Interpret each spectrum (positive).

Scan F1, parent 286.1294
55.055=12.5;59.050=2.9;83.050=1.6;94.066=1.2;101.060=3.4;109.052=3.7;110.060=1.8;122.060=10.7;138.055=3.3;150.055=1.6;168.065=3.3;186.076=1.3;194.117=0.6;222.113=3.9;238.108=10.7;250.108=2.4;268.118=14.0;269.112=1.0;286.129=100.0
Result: Mass differences fit H2O to 268.118, 2 H2O to 250.108, CH2O2 + H2O to 222.113, C8H13NO5 to 83.050. Ion formula C13H20NO6+; adduct and structure open. This scan alone may not settle the call. RT = 9.6 min

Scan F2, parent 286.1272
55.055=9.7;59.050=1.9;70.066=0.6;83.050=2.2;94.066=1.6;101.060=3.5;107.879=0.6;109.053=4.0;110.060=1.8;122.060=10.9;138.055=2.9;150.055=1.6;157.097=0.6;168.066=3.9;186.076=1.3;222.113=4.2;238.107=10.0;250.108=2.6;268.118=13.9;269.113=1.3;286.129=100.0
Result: Mass differences fit H2O to 268.118, CH2O2 + H2O to 222.113. Best ion formula, uncertain: C11H21NNaO6+. Another ion of the same compound would help confirm this. The spectrum may be mixed. RT = 9.6 min

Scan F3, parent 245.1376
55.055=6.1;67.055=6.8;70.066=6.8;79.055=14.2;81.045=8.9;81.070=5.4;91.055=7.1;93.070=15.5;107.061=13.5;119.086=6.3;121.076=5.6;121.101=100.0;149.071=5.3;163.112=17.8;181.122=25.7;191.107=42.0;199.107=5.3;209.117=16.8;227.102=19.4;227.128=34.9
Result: Mass differences fit H2O to 227.128, 3 H2O to 191.107. Best ion formula, uncertain: C12H21O5+. Another ion of the same compound would help confirm this. The spectrum may be mixed. RT = 9.8 min

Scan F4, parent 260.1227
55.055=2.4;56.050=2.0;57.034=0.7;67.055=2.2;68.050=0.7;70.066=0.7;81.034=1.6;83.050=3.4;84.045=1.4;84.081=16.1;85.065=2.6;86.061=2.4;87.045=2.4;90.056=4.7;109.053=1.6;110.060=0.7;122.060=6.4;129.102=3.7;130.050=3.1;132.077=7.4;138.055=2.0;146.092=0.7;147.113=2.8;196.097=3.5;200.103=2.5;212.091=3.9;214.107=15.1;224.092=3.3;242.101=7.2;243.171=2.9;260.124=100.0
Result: Best ion formula, uncertain: C10H18N3O5+. This scan alone may not settle the call. The spectrum may be mixed. RT = 10.0 min

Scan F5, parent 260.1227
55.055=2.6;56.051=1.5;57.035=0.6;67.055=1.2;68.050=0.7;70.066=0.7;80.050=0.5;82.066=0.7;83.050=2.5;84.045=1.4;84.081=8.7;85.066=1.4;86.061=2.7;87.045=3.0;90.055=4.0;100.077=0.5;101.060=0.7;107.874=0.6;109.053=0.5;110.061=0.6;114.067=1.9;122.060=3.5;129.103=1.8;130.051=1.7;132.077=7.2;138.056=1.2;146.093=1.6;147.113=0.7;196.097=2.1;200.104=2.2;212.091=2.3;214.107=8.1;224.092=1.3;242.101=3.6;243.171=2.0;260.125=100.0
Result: Best ion formula, uncertain: C10H18N3O5+. This scan alone may not settle the call. The spectrum may be mixed. RT = 10.0 min

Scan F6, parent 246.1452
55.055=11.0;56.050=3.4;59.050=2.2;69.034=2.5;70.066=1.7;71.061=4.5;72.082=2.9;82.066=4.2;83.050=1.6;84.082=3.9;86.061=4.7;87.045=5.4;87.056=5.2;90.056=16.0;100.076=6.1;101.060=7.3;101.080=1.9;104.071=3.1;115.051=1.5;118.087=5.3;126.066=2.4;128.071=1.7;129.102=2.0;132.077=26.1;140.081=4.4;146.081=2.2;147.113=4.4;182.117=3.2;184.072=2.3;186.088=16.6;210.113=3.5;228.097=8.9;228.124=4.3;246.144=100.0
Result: Ion C10H20N3O4+, likely [M+NH4]+ of C10H16N2O4; structure open. Another ion of the same compound would help confirm this. The spectrum may be mixed. RT = 10.1 min

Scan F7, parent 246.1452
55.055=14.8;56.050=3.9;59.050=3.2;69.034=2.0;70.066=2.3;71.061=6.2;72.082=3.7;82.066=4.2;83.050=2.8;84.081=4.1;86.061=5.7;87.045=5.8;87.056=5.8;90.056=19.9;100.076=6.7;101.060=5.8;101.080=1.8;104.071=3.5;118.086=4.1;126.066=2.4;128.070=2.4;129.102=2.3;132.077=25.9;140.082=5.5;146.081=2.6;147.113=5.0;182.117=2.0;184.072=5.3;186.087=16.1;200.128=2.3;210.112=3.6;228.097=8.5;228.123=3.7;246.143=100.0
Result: Ion C10H20N3O4+, likely [M+NH4]+ of C10H16N2O4; structure open. Another ion of the same compound would help confirm this. The spectrum may be mixed. RT = 10.1 min

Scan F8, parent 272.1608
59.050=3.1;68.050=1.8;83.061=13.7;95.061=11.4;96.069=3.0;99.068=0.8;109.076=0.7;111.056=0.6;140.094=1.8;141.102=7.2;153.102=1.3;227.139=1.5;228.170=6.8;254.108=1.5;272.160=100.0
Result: Mass differences fit CO2 to 228.170, CH3NO to 227.139. Small ions: 109.076 C6H9N2+, 95.061 C5H7N2+, 83.061 C4H7N2+, 68.050 C4H6N+, 59.050 C3H7O+. Ranked ion formulas (unconfirmed): C12H22N3O4+, score 0.90. Top candidate: [M+H]+ of C12H21N3O4. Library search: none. RT = 10.4 min

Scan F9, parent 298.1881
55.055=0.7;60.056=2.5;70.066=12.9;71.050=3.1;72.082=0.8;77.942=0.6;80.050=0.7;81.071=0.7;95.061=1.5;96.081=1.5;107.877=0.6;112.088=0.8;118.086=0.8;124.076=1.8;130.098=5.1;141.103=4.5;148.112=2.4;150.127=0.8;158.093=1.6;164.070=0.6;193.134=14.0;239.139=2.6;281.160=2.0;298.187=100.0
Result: Best ion formula, uncertain: C13H24N5O3+. The call may need more than this one scan. RT = 10.7 min

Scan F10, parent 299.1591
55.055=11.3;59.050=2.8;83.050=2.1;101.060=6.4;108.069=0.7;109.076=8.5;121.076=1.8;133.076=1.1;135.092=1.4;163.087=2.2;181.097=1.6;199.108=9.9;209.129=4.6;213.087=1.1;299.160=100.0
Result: Small ions: 135.092 C8H11N2+, 109.076 C6H9N2+, 83.050 C5H7O+, 59.050 C3H7O+, 55.055 C4H7+. Ranked ion formulas (unconfirmed): C14H23N2O5+, score 0.45. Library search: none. The spectrum may be mixed. RT = 11.0 min

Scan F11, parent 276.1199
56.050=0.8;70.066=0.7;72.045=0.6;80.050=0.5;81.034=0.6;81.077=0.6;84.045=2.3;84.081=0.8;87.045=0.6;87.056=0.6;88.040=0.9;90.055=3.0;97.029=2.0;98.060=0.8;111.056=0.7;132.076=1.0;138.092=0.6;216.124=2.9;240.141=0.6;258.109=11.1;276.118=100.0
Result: Mass differences fit H2O to 258.109. Assigned ions: 258.109 C10H16N3O5+, 90.055 C3H8NO2+, 84.045 C4H6NO+. Best ion formula, uncertain: C10H18N3O6+. The spectrum may be mixed. RT = 11.6 min

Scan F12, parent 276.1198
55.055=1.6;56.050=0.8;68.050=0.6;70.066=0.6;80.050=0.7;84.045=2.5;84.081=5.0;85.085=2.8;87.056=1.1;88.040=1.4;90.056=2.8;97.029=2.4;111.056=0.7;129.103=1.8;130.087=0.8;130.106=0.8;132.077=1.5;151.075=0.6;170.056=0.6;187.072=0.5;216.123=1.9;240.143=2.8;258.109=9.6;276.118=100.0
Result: Mass differences fit H2O to 258.109. Best ion formula, uncertain: C10H18N3O6+. The call may need more than this one scan. RT = 11.7 min

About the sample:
Organism: Homo sapiens
Acquired on: Thermo Q Exactive HF hybrid Orbitrap
Sample: clinical group: peanut allergic; material: feces; allergic infant: Allergic 8 yrs; chromatography: HILIC; SeQuant ZIC-pHILIC (150 x 2.1 mm,5um)
Study: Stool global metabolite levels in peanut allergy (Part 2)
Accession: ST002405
